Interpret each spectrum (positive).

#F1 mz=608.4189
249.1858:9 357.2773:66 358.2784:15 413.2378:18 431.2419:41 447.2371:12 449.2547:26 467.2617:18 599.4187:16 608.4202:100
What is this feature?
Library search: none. Formula: undetermined. RT 6.7 min.

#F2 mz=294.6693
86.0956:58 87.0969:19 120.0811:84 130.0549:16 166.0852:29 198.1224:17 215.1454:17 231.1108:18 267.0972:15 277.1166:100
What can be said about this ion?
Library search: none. Formula: undetermined. Small ions: 86.0956 C5H12N+. RT 1.9 min.

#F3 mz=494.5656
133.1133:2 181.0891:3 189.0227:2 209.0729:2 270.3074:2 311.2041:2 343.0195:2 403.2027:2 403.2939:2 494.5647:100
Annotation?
Tentative composition C34H72N+. RT 12.0 min.

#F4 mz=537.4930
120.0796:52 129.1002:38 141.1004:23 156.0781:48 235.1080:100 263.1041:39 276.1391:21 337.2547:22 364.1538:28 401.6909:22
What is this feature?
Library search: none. Formula: undetermined. Small ions: 120.0796 C8H10N+. RT 4.9 min.

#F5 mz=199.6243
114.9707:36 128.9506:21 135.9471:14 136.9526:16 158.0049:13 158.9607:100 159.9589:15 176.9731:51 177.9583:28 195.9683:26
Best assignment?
Reads as inorganic or metal-containing ion. Confidence 0.65. RT 15.0 min.

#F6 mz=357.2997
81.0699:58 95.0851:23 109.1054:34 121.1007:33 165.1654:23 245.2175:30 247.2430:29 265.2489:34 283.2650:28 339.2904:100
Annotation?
A weak lead: MG 18:1, C21H40O4, [M+H]+. Much of the strong signal is not assigned to this ion. RT 0.7 min.

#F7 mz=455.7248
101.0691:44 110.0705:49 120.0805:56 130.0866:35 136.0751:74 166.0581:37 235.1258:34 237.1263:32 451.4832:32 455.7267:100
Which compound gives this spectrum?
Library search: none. Formula: undetermined. Small ions: 130.0866 C6H12NO2+, 120.0805 C8H10N+, 110.0705 C5H8N3+. RT 3.0 min.

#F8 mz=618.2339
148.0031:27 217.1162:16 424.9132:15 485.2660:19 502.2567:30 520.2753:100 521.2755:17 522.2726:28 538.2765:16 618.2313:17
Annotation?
Tentative composition C26H45NNaO10S2+. This scan alone may not settle the call. Confidence 0.57. RT 3.9 min.
Possible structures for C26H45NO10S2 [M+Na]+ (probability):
  3-Sulfocholyltaurine, CC(CCC(=O)NCCS(=O)(=O)O)C1CCC2C3C(O)CC4CC(OS(=O)(=O)O)CCC4(C)C3CC(O)C12C, p=0.18
  not listed, p=0.82
Annotated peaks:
  521.2755 = C25H45O9S+ loss of CNNaOS
  538.2765 = C26H43NaO10+•
  618.2313 = precursor

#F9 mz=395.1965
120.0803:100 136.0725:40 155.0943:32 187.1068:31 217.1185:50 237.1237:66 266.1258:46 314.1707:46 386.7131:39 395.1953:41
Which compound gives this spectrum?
Ion C23H27N2O4+, likely [M+H]+ of C23H26N2O4; structure open. Confidence 0.80. RT 2.0 min.
Annotated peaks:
  120.0803 = C8H10N+
  187.1068 = C8H15N2O3+
  217.1185 = C9H17N2O4+
  237.1237 = C12H17N2O3+
  266.1258 = C13H18N2O4+•
  395.1953 = precursor

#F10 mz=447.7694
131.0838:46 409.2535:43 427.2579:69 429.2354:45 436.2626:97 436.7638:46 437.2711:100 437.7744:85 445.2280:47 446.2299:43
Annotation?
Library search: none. Formula: undetermined. RT 5.2 min.

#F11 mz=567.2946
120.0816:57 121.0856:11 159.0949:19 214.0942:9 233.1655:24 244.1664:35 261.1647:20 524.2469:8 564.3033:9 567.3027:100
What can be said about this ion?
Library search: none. Formula: undetermined. RT 3.5 min.

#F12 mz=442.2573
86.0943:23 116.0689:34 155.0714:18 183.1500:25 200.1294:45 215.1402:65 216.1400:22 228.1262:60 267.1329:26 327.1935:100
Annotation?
Tentative composition C21H36N3O7+. This scan alone may not settle the call. RT 3.3 min.

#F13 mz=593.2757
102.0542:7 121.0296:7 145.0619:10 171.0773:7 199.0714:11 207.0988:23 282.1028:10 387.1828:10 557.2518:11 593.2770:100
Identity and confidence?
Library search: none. Formula: undetermined. Losses from the precursor: 2 H2O to 557.2518. Small ions: 102.0542 C4H8NO2+. RT 1.7 min.

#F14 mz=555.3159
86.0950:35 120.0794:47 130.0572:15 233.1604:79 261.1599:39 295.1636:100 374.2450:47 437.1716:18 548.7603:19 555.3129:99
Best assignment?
Tentative composition C30H43N4O6+. RT 3.7 min.

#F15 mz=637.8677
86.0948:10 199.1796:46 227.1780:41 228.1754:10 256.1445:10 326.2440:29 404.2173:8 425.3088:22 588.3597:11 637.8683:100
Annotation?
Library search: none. Formula: undetermined. RT 3.7 min.

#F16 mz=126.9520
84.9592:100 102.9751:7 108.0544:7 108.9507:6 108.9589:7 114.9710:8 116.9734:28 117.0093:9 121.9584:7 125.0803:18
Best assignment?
Reads as inorganic or metal-containing ion. Confidence 0.65. RT 15.0 min.

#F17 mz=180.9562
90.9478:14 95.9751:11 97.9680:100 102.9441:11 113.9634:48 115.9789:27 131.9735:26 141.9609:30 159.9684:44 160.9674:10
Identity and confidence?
Reads as inorganic or metal-containing ion. Confidence 0.65. RT 15.0 min.

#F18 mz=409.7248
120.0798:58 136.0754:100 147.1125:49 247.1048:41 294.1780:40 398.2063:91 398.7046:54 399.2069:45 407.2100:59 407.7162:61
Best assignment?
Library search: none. Formula: undetermined. Small ions: 147.1125 C6H15N2O2+, 120.0798 C8H10N+. RT 2.4 min.

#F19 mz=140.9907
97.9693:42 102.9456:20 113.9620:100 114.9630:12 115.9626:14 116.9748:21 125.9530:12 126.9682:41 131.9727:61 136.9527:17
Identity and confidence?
Reads as inorganic or metal-containing ion. Confidence 0.65. RT 15.0 min.

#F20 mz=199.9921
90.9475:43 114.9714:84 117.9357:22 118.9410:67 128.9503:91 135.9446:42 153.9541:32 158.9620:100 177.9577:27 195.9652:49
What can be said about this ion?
Reads as inorganic or metal-containing ion. Confidence 0.65. RT 15.0 min.

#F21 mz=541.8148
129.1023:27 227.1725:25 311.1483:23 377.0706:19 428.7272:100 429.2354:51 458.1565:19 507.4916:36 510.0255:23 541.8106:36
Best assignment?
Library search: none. Formula: undetermined. Small ions: 129.1023 C6H13N2O+. RT 3.6 min.

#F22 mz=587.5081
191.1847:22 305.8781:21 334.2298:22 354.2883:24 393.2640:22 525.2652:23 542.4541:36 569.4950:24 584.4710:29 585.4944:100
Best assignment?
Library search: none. Formula: undetermined. Losses from the precursor: H2O to 569.4950. RT 13.9 min.

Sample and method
Organism or sample type: Mus musculus
Acquired on: maXis
Preparation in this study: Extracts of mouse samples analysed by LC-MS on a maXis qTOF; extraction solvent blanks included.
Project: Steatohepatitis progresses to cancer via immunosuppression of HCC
